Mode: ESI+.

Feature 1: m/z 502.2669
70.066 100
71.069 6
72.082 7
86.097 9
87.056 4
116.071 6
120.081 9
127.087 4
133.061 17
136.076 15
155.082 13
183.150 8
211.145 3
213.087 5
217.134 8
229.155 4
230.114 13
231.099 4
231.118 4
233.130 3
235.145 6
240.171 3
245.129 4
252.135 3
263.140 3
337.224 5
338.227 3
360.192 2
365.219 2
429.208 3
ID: Low-mass fragments fit 155.082 C7H11N2O2+, 136.076 C8H10NO+, 120.081 C8H10N+, 116.071 C5H10NO2+, 86.097 C5H12N+. RT 10.1 min.

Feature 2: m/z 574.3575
70.066 24 C4H8N+
72.082 3 C4H10N+
86.097 7 C5H12N+
110.072 5 C5H8N3+
116.071 2 C5H10NO2+
120.081 8 C8H10N+
121.085 1
129.103 1
136.076 1
138.053 1
155.082 1
166.062 3 C7H8N3O2+
183.150 1
211.144 1
215.139 1
217.134 1
223.155 2 C10H23O5+
229.155 3 C11H21N2O3+
230.114 2
233.128 1
251.137 6 C11H20N2NaO3+
251.151 12 C12H19N4O2+
261.135 1
318.216 6
348.191 1
364.219 14
376.200 1
460.291 1
461.275 45 C22H38N4NaO5+ loss of C6H11NO
574.359 100 C28H49N5NaO6+ precursor
ID: Best ion formula, uncertain: C28H49N5NaO6+. RT 10.0 min.

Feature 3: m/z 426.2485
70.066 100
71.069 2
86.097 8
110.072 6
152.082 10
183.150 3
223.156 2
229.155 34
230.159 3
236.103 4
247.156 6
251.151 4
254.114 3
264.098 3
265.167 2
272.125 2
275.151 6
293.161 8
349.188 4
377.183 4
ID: Low-mass fragments fit 152.082 C7H10N3O+, 110.072 C5H8N3+, 86.097 C5H12N+. RT 10.2 min.

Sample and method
Sample origin: Pseudomonas donghuensis
Instrument: Q Exactive
Preparation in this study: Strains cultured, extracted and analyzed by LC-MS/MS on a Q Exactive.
Sample metadata: strain: HYS
Dataset: Tiny Earth JGI strains Batch 1
